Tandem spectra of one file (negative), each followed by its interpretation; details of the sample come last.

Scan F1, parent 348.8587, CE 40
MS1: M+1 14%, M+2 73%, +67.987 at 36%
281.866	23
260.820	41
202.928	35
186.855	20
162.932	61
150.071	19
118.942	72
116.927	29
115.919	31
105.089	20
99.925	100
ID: Likely inorganic or metal-containing ion. RT = 157 s

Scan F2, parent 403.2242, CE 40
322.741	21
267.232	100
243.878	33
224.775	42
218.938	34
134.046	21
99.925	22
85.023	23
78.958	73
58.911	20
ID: Ion formula probably C20H36O6P-. This scan alone may not settle the call. The spectrum may be mixed. RT = 157 s

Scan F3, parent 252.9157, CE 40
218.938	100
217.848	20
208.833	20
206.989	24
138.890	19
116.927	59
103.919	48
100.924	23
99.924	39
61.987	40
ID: Likely inorganic or metal-containing ion. The spectrum may be mixed. RT = 157 s

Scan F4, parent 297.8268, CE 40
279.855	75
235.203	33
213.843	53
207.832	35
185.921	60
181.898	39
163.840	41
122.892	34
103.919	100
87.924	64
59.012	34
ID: Likely inorganic or metal-containing ion. The spectrum may be mixed. RT = 157 s

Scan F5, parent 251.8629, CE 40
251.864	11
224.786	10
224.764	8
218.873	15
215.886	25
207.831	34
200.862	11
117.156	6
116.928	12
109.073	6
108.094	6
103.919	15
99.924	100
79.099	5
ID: Likely inorganic or metal-containing ion. The spectrum may be mixed. RT = 156 s

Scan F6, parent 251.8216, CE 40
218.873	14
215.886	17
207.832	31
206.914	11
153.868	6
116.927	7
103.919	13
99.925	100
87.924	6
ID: Likely inorganic or metal-containing ion. The spectrum may be mixed. RT = 157 s

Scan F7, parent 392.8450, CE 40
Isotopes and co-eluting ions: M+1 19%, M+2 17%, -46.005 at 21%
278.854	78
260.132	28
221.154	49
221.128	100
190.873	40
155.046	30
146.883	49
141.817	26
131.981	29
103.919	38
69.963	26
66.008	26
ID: Likely inorganic or metal-containing ion. This scan alone may not settle the call. RT = 157 s

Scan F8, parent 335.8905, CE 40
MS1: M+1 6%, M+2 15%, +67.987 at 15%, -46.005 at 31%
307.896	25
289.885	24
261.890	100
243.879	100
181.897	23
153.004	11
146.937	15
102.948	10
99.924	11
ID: Likely inorganic or metal-containing ion. RT = 157 s

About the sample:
Organism or sample type: Edwardsiella tarda
Instrument: Agilent 6470A
Sample: medium: M9 minimal medium; time: 5 h; treatment: control (no arginine); strain: ATCC 15947; material: Bacterial cells; sample source: Wild-type
Study: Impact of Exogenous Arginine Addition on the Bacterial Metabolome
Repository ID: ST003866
